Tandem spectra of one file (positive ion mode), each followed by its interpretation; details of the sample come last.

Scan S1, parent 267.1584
81.0336 | 100 [C5H5O+]; 267.1584 | 75 [precursor]; 95.0490 | 41 [C6H7O+]; 245.0464 | 34; 57.0339 | 33 [C3H5O+]; 193.1220 | 31 [C12H17O2+]; 147.1166 | 27 [C11H15+]; 119.0856 | 26 [C9H11+]; 105.0698 | 24 [C8H9+]; 83.0856 | 23 [C6H11+]; 67.0545 | 23 [C5H7+]; 220.9056 | 23; 175.1112 | 22 [C12H15O+]; 157.1014 | 21 [C12H13+]; 81.0701 | 21 [C6H9+]; 79.0544 | 19 [C6H7+]; 91.0542 | 18 [C7H7+]; 95.0855 | 16 [C7H11+]; 129.0698 | 16 [C10H9+]; 111.0804 | 15 [C7H11O+]; 121.1012 | 12 [C9H13+]; 131.0854 | 11 [C10H11+]; 69.0702 | 11 [C5H9+]; 109.0649 | 11 [C7H9O+]; 93.0698 | 10 [C7H9+]; 165.1282 | 10 [C11H17O+]; 149.0961 | 10 [C10H13O+]; 133.1011 | 9 [C10H13+]
What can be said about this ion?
Likely formula C15H22O4 ([M+H]+, ion C15H23O4+). (p = 0.74). Eluted at 5.7 min.
Structure candidates for C15H22O4 [M+H]+, most likely first: 14% O=C(CCCCCCCc1ccco1)OCC1CO1 (in silico) | 86% other

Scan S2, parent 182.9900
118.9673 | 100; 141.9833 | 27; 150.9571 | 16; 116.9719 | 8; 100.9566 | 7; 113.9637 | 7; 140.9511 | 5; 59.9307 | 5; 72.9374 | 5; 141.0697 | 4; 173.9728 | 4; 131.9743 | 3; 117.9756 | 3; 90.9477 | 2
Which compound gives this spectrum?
Likely inorganic or metal-containing ion. (p = 0.80). Eluted at 5.5 min.

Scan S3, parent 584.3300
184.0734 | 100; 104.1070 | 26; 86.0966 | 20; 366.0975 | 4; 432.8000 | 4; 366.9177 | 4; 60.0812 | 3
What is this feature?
Low-mass fragments fit 104.1070 C5H14NO+, 86.0966 C5H12N+. No confident formula. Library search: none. Eluted at 5.5 min.

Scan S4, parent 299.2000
299.2004 | 100 [precursor]; 281.1871 | 35; 253.1951 | 11 [C19H25+]; 183.1164 | 10 [C14H15+]; 197.1321 | 9 [C15H17+]; 215.1426 | 9 [C15H19O+]; 185.1321 | 8 [C14H17+]; 253.8802 | 8; 211.1109 | 8 [C15H15O+]; 201.1275 | 7 [C14H17O+]; 245.0478 | 7; 215.9019 | 7; 129.0698 | 7 [C10H9+]; 81.0702 | 7 [C6H9+]; 197.8902 | 7; 271.2064 | 7 [C19H27O+]; 197.0958 | 7 [C14H13O+]; 133.1011 | 7 [C10H13+]; 93.0701 | 7 [C7H9+]; 67.0546 | 7 [C5H7+]; 269.2054 | 6; 169.1015 | 6 [C13H13+]; 173.0959 | 6 [C12H13O+]; 187.1115 | 6 [C13H15O+]; 235.8706 | 6; 276.8961 | 6; 157.1016 | 6 [C12H13+]; 193.7855 | 6
Best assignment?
Composition C20H27O2+; not identified further. (p = 0.99). Eluted at 5.5 min.

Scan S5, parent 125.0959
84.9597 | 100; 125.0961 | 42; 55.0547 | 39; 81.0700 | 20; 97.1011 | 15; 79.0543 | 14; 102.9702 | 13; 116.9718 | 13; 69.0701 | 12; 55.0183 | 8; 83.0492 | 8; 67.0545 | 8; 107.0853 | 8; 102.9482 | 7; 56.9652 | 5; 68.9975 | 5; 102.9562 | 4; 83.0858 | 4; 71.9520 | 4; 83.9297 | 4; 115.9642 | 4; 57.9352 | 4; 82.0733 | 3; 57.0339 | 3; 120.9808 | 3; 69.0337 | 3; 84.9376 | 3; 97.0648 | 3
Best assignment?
Composition C8H13O+; not identified further. Eluted at 5.6 min.

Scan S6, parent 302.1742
302.1747 | 100 [precursor]; 256.1691 | 53 [C17H22NO+]; 111.0803 | 39 [C7H11O+]; 117.0699 | 19 [C9H9+]; 55.0183 | 19 [C3H3O+]; 91.0541 | 18 [C7H7+]; 144.0807 | 16 [C10H10N+]; 146.0957 | 11 [C10H12N+]; 131.0859 | 8 [C10H11+]; 172.0756 | 7 [C11H10NO+]; 93.0696 | 7 [C7H9+]; 70.0289 | 6 [C3H4NO+]; 95.0854 | 6 [C7H11+]; 129.0699 | 6 [C10H9+]; 105.0699 | 6 [C8H9+]; 71.0857 | 6 [C5H11+]; 55.0548 | 6 [C4H7+]; 159.1169 | 6 [C12H15+]; 83.0857 | 5 [C6H11+]; 257.1735 | 5; 79.0544 | 5 [C6H7+]; 133.0651 | 5 [C9H9O+]; 133.1008 | 5 [C10H13+]; 119.0857 | 5 [C9H11+]; 67.0544 | 5 [C5H7+]; 143.0855 | 4 [C11H11+]; 81.0701 | 4 [C6H9+]; 121.1011 | 4 [C9H13+]
Best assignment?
Best ion formula, uncertain: C18H24NO3+. A better scan would help confirm this. (p = 0.77). Eluted at 5.5 min.

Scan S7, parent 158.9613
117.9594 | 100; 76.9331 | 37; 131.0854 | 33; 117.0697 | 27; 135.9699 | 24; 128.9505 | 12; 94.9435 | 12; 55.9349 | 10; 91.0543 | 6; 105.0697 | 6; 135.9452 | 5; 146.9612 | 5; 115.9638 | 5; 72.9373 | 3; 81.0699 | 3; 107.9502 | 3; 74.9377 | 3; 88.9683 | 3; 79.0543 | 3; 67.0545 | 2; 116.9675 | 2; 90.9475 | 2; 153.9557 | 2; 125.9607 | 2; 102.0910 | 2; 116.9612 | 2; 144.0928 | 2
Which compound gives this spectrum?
Likely inorganic or metal-containing ion. (p = 0.80). Eluted at 5.6 min.

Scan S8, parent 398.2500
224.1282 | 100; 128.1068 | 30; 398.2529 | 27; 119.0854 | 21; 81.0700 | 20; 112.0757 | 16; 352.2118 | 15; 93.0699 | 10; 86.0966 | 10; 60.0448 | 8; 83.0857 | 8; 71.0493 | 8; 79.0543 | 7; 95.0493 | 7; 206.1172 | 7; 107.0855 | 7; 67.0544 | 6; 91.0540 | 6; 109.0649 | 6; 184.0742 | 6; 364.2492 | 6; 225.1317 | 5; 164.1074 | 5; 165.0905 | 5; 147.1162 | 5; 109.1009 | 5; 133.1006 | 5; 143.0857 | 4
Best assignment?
Low-mass fragments fit 128.1068 C7H14NO+, 119.0854 C9H11+, 112.0757 C6H10NO+, 109.0649 C7H9O+, 107.0855 C8H11+, 95.0493 C6H7O+, 93.0699 C7H9+, 91.0540 C7H7+, 86.0966 C5H12N+, 83.0857 C6H11+, 81.0700 C6H9+, 79.0543 C6H7+, 71.0493 C4H7O+, 67.0544 C5H7+, 60.0448 C2H6NO+. No confident formula. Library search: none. Eluted at 5.6 min.

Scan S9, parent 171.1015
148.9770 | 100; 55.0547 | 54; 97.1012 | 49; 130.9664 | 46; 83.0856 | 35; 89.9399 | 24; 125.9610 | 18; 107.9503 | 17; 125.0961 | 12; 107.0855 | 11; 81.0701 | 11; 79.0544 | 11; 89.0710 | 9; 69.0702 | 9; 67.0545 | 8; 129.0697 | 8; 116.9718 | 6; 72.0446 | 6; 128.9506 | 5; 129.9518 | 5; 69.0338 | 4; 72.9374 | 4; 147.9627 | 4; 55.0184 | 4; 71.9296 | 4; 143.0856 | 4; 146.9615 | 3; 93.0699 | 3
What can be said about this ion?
Composition C9H15O3+; not identified further. This ion alone may not settle the call. Some main peaks are unassigned, so the spectrum may be mixed. Eluted at 5.6 min.

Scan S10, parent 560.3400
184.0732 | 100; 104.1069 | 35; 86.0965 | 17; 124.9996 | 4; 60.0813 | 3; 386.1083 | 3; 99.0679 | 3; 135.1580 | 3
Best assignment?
Low-mass fragments fit 104.1069 C5H14NO+, 86.0965 C5H12N+. Formula candidates: C26H51NNaO10+, score 0.30. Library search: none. Eluted at 5.5 min.

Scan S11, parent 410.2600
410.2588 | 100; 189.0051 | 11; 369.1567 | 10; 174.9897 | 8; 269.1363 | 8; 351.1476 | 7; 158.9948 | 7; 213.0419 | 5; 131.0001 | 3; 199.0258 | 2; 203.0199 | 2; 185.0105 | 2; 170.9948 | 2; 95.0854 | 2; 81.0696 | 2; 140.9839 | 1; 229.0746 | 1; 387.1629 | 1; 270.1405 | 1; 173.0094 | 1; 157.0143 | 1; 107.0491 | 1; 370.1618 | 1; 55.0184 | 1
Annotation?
Low-mass fragments fit 107.0491 C7H7O+, 95.0854 C7H11+, 81.0696 C6H9+, 55.0184 C3H3O+. No confident formula. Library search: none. Eluted at 5.6 min.

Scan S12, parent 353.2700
261.2209 | 100 [C18H29O+]; 81.0700 | 100 [C6H9+]; 95.0855 | 88 [C7H11+]; 67.0546 | 70 [C5H7+]; 93.0699 | 59 [C7H9+]; 294.2422 | 55; 107.0855 | 53 [C8H11+]; 121.1011 | 52 [C9H13+]; 135.1167 | 47 [C10H15+]; 109.1012 | 46 [C8H13+]; 243.2104 | 43 [C18H27+]; 149.1325 | 42 [C11H17+]; 79.0544 | 34 [C6H7+]; 173.1323 | 33 [C13H17+]; 131.0855 | 30 [C10H11+]; 163.1481 | 30 [C12H19+]; 145.1011 | 27 [C11H13+]; 123.1167 | 27 [C9H15+]; 159.1168 | 23 [C12H15+]; 147.1167 | 23 [C11H15+]; 161.1325 | 22 [C12H17+]; 105.0699 | 21 [C8H9+]; 133.1012 | 19 [C10H13+]; 119.0855 | 19 [C9H11+]; 187.1481 | 19 [C14H19+]; 91.0542 | 16 [C7H7+]; 71.0858 | 16 [C5H11+]; 69.0702 | 15 [C5H9+]
What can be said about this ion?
A weak lead: MG 18:3, C21H36O4, [M+H]+. (p = 0.57). Eluted at 5.6 min.

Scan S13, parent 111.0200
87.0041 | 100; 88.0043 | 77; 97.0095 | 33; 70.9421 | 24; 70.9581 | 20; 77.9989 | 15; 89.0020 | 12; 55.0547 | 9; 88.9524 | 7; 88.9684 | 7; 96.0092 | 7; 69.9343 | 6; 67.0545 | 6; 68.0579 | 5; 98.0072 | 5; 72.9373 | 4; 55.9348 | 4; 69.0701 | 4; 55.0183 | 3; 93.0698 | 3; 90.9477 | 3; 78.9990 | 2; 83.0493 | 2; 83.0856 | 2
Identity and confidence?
No confident formula. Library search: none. Eluted at 5.5 min.

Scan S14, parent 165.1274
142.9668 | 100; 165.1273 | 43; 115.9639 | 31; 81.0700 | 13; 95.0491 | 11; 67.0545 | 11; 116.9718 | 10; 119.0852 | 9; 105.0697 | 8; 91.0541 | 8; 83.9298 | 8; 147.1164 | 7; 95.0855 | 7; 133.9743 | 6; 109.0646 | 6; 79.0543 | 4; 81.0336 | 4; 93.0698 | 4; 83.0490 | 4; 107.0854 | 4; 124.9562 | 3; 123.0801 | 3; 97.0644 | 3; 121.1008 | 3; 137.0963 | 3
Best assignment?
Best ion formula, uncertain: C11H17O+. Some main peaks are unassigned, so the spectrum may be mixed. Eluted at 5.6 min.

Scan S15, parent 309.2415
81.0700 | 100 [C6H9+]; 245.0469 | 85; 109.0648 | 73 [C7H9O+]; 277.2161 | 43 [C18H29O2+]; 95.0856 | 41 [C7H11+]; 67.0546 | 39 [C5H7+]; 93.0700 | 34 [C7H9+]; 107.0856 | 32 [C8H11+]; 69.0702 | 29 [C5H9+]; 291.1955 | 26; 109.1012 | 25 [C8H13+]; 99.0803 | 23 [C6H11O+]; 151.1118 | 23 [C10H15O+]; 79.0545 | 22 [C6H7+]; 135.1170 | 22 [C10H15+]; 55.0547 | 21 [C4H7+]; 97.1012 | 20 [C7H13+]; 133.1009 | 19 [C10H13+]; 309.2423 | 18 [precursor]; 71.0857 | 17 [C5H11+]; 121.1013 | 17 [C9H13+]; 123.0806 | 17 [C8H11O+]; 91.0542 | 15 [C7H7+]; 105.0697 | 15 [C8H9+]; 147.1167 | 15 [C11H15+]; 83.0856 | 15 [C6H11+]; 137.0962 | 14 [C9H13O+]; 125.0965 | 14 [C8H13O+]
What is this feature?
Best ion formula, uncertain: C19H33O3+. (p = 0.88). Eluted at 5.6 min.

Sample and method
Organism or sample type: Mus musculus
MS platform: Q Exactive
Preparation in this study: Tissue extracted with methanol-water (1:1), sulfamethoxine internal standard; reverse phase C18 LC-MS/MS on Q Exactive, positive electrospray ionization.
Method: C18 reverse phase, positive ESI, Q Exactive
Material: kidney
Extract: methanol-water (1:1)
Sex: female
Project: ABX 3D Mouse Plates 17-21
Repository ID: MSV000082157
